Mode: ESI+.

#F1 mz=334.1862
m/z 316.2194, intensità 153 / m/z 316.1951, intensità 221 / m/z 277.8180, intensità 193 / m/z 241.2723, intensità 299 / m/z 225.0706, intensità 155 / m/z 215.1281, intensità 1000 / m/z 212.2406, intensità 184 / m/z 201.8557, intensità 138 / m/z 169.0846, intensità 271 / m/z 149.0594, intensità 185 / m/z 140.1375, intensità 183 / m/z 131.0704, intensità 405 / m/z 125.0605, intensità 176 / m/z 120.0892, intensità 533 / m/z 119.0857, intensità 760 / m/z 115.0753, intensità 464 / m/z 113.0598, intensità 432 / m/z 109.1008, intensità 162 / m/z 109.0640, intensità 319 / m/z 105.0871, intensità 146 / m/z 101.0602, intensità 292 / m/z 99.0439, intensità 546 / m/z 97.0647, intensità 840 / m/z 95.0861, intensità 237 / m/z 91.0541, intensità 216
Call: C15H28NO7+; most likely C15H24O7 as [M+NH4]+. No structure assigned. A better scan would help confirm this. (p = 0.72). It comes off at 409 s.
Fragment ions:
  215.1281 C11H19O4+
  149.0594 C9H9O2+
  131.0704 C6H11O3+
  125.0605 C7H9O2+
  119.0857 C9H11+
  115.0753 C6H11O2+
  113.0598 C6H9O2+
  109.1008 C8H13+
  109.0640 C7H9O+
  101.0602 C5H9O2+
  99.0439 C5H7O2+
  97.0647 C6H9O+
  95.0861 C7H11+
  91.0541 C7H7+

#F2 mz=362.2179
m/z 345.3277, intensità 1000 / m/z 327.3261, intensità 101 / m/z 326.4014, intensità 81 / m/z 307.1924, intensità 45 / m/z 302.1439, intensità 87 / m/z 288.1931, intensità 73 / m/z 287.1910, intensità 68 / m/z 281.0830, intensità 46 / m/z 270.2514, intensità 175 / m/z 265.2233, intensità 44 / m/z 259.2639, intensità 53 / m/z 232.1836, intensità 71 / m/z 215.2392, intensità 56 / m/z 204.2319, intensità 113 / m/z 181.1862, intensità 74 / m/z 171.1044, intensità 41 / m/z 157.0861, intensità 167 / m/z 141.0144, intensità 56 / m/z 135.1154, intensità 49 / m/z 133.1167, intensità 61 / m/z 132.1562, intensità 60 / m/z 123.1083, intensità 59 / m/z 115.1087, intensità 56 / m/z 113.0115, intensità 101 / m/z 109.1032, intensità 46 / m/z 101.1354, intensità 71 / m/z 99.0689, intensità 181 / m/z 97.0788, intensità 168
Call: Ion formula C17H32NO7+; adduct and structure open. A better scan would help confirm this. It comes off at 410 s.

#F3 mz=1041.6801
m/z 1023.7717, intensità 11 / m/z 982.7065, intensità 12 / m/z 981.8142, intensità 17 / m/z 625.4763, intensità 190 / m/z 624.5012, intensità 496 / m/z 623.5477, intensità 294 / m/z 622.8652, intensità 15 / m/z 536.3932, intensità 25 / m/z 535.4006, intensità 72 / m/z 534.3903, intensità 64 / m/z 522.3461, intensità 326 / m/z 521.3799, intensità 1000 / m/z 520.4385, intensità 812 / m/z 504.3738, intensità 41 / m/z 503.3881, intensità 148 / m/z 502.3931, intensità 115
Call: Best ion formula, uncertain: C52H101N2O14P2+. What was isolated is the M+2 isotope of that ion. It comes off at 414 s.

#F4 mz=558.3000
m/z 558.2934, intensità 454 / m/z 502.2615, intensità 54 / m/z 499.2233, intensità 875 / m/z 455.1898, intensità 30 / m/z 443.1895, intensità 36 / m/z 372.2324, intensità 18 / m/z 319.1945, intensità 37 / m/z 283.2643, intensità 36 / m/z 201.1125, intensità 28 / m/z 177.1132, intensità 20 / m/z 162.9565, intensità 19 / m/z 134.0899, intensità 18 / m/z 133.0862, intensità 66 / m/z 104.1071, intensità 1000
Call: Low-mass fragments fit 133.0862 C6H13O3+, 104.1071 C5H14NO+. It comes off at 419 s.

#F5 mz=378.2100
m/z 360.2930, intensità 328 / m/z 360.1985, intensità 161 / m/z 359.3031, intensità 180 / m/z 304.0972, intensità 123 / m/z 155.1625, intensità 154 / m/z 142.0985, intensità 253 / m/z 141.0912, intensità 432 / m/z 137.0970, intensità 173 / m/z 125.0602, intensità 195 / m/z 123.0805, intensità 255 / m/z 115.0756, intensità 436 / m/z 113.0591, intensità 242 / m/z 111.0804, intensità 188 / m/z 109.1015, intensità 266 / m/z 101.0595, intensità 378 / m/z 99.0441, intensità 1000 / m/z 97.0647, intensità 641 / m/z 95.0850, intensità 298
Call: Ranked ion formulas (unconfirmed): C21H32NO3S+ (score 0.54, explains 77%); C15H33NNaO8+ (score 0.45, explains 77%). If right, neutral C21H31NO3S, [M+H]+. If C21H32NO3S+: fragment formulas: 360.1985 C21H30NO2S+, 141.0912 C8H13O2+, 137.0970 C9H13O+, 125.0602 C7H9O2+, 123.0805 C8H11O+, 115.0756 C6H11O2+, 113.0591 C6H9O2+, 111.0804 C7H11O+, 109.1015 C8H13+, 101.0595 C5H9O2+, 99.0441 C5H7O2+, 97.0647 C6H9O+, 95.0850 C7H11+. It comes off at 420 s.

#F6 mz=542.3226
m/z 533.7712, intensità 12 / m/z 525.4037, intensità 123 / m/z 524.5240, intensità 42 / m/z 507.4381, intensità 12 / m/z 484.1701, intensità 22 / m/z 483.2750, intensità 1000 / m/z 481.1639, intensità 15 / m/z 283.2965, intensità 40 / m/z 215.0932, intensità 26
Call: Ion formula C26H50NNaO7P+; adduct and structure open. A better scan would help confirm this. It comes off at 422 s.

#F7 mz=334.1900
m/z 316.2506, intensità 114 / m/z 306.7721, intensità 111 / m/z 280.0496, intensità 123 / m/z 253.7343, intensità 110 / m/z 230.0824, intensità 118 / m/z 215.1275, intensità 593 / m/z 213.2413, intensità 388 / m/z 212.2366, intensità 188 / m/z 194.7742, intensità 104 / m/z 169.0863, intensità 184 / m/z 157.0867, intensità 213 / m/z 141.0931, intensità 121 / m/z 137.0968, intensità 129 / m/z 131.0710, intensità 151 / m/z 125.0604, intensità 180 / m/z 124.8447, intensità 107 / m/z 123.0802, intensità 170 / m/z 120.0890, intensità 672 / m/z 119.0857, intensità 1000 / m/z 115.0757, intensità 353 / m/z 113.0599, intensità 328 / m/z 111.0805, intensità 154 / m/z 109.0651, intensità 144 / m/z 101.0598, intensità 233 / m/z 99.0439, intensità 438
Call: Low-mass fragments fit 157.0867 C8H13O3+, 137.0968 C9H13O+, 131.0710 C6H11O3+, 125.0604 C7H9O2+, 119.0857 C9H11+, 115.0757 C6H11O2+, 113.0599 C6H9O2+, 111.0805 C7H11O+, 109.0651 C7H9O+, 101.0598 C5H9O2+. It comes off at 426 s.

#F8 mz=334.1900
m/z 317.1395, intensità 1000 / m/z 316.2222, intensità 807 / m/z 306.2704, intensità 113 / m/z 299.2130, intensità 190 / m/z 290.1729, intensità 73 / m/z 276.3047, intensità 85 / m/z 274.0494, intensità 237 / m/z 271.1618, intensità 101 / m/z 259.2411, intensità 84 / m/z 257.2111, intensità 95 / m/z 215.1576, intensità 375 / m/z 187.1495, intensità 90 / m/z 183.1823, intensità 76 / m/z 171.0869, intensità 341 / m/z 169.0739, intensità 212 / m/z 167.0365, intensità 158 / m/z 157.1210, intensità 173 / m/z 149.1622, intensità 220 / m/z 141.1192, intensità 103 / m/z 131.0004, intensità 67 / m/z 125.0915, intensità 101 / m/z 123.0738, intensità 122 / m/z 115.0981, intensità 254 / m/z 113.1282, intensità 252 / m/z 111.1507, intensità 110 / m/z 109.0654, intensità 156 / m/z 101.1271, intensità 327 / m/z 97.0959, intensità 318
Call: Low-mass fragments fit 115.0981 C4H11N4+, 109.0654 C7H9O+. It comes off at 427 s.

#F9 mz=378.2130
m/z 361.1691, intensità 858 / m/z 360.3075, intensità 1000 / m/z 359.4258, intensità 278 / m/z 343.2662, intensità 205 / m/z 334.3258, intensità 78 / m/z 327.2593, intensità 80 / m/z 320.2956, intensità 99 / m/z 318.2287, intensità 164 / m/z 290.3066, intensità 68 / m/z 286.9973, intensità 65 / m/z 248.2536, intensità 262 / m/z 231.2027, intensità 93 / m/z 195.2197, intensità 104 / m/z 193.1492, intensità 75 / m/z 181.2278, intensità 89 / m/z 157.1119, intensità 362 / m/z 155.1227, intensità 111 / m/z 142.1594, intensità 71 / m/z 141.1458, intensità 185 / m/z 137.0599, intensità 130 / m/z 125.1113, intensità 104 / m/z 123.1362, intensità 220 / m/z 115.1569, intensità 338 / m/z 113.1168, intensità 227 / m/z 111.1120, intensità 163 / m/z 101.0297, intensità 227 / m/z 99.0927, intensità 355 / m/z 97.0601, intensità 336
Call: Best ion formula, uncertain: C17H32NO8+. A better scan would help confirm this. It comes off at 429 s.

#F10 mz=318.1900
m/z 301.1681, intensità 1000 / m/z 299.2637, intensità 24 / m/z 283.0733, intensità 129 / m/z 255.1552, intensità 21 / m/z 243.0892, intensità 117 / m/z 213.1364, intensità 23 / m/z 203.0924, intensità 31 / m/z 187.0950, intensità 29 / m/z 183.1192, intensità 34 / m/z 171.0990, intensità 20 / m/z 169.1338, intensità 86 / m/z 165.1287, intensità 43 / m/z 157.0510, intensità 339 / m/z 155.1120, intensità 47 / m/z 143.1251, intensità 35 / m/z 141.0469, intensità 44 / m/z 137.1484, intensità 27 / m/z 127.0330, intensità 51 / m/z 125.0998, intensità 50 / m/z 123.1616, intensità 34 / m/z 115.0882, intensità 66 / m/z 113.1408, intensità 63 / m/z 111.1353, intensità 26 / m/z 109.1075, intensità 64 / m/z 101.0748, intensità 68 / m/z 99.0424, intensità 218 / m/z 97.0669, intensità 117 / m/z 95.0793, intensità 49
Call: Ion formula C15H28NO6+; adduct and structure open. A better scan would help confirm this. It comes off at 431 s.

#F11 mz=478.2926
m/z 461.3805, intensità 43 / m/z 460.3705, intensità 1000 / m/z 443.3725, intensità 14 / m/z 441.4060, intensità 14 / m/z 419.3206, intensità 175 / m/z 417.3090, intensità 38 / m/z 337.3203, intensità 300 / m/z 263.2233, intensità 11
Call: Ion formula C23H45NO7P+; adduct and structure open. A better scan would help confirm this. It comes off at 433 s.

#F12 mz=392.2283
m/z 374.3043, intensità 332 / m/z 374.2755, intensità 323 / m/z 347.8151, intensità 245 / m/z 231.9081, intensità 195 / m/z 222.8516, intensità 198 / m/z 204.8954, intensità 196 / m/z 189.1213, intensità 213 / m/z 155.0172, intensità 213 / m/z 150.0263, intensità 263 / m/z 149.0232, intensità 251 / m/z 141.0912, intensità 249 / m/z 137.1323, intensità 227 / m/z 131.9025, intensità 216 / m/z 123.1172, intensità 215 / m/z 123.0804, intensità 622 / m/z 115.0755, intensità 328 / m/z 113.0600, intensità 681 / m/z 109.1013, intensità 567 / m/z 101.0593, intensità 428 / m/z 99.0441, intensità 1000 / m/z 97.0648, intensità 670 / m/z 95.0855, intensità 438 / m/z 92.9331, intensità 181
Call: Best ion formula, uncertain: C18H34NO8+. A better scan would help confirm this. (p = 0.77). It comes off at 434 s.
Fragment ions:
  149.0232 C8H5O3+
  141.0912 C8H13O2+
  137.1323 C10H17+
  123.1172 C9H15+
  123.0804 C8H11O+
  115.0755 C6H11O2+
  113.0600 C6H9O2+
  109.1013 C8H13+
  101.0593 C5H9O2+
  99.0441 C5H7O2+
  97.0648 C6H9O+
  95.0855 C7H11+

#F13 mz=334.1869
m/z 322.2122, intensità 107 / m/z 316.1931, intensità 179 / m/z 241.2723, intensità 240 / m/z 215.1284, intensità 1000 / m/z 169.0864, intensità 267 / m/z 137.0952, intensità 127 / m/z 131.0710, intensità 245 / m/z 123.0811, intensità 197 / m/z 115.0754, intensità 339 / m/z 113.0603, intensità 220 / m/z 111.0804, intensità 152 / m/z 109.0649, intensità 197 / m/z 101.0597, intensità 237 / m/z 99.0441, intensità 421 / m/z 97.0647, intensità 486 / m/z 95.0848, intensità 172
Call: C15H28NO7+; most likely C15H24O7 as [M+NH4]+. No structure assigned. A better scan would help confirm this. (p = 0.70). It comes off at 438 s.
Fragment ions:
  215.1284 C11H19O4+
  169.0864 C9H13O3+
  131.0710 C6H11O3+
  123.0811 C8H11O+
  115.0754 C6H11O2+
  113.0603 C6H9O2+
  111.0804 C7H11O+
  109.0649 C7H9O+
  101.0597 C5H9O2+
  99.0441 C5H7O2+
  97.0647 C6H9O+
  95.0848 C7H11+

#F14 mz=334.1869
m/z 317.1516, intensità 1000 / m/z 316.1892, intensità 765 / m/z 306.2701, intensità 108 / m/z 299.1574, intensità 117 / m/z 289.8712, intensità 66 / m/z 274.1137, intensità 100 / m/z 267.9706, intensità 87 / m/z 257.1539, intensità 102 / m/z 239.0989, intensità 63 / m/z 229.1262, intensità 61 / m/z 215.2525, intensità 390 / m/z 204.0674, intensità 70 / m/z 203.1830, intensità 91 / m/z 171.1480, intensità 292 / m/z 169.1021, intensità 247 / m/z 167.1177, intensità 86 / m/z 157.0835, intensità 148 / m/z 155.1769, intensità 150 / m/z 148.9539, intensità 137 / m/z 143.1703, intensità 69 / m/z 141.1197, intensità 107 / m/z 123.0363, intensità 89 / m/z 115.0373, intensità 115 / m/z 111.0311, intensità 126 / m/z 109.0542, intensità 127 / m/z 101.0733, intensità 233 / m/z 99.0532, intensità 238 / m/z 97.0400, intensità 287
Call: Best ion formula, uncertain: C15H28NO7+. A better scan would help confirm this. It comes off at 438 s.

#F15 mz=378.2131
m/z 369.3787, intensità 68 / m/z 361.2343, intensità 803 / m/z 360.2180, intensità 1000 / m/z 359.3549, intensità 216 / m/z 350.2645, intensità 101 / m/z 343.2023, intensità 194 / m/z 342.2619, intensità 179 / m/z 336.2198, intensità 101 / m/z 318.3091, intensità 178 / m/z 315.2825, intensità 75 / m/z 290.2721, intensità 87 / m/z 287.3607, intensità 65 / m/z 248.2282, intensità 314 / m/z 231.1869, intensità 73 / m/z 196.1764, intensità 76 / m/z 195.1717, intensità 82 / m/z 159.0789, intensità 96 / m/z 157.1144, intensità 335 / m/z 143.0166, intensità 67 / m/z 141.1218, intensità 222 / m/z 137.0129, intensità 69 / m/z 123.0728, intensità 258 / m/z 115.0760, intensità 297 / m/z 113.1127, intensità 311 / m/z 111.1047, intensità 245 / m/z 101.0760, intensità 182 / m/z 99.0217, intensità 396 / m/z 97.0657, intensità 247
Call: Low-mass fragments fit 115.0760 C6H11O2+. It comes off at 440 s.

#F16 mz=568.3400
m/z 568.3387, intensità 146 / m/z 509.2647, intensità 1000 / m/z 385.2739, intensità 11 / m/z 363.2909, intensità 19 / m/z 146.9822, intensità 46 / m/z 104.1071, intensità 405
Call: C28H52NNaO7P+; most likely C28H52NO7P as [M+Na]+. No structure assigned. Class: Glycerophospholipids. (p = 0.93). It comes off at 441 s.
Fragment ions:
  568.3387 precursor
  509.2647 C25H43NaO7P+
  146.9822 C2H5NaO4P+
  104.1071 C5H14NO+

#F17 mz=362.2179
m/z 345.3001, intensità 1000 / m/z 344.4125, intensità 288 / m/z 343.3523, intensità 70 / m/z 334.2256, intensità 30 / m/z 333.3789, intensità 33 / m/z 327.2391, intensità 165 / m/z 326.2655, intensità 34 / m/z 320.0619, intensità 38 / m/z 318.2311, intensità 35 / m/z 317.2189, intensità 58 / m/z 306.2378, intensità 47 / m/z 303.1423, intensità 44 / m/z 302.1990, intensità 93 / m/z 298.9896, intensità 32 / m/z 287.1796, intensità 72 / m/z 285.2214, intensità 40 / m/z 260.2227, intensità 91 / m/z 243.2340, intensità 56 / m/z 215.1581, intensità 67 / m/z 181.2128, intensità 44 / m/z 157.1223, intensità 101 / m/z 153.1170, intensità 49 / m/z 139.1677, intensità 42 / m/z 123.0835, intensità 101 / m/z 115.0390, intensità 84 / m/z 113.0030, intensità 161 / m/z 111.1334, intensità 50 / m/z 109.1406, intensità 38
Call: Ion formula C17H32NO7+; adduct and structure open. A better scan would help confirm this. It comes off at 445 s.

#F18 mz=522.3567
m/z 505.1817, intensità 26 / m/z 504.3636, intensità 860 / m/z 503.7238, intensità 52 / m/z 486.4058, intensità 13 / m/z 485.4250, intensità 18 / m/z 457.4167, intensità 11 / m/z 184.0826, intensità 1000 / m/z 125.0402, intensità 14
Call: Best ion formula, uncertain: C26H53NO7P+. It comes off at 447 s.

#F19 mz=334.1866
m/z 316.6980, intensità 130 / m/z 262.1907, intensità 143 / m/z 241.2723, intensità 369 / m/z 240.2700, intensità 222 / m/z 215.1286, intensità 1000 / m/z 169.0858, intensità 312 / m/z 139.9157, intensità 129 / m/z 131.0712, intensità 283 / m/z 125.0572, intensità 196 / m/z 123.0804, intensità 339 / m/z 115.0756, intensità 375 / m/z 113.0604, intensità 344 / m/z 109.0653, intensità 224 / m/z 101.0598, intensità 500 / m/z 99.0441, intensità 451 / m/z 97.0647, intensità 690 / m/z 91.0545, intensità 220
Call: C15H28NO7+; most likely C15H24O7 as [M+NH4]+. No structure assigned. A better scan would help confirm this. (p = 0.73). It comes off at 448 s.
Fragment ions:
  215.1286 C11H19O4+
  169.0858 C9H13O3+
  131.0712 C6H11O3+
  123.0804 C8H11O+
  115.0756 C6H11O2+
  113.0604 C6H9O2+
  109.0653 C7H9O+
  101.0598 C5H9O2+
  99.0441 C5H7O2+
  97.0647 C6H9O+
  91.0545 C7H7+

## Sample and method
MS platform: LTQ Velos ETD
Sample: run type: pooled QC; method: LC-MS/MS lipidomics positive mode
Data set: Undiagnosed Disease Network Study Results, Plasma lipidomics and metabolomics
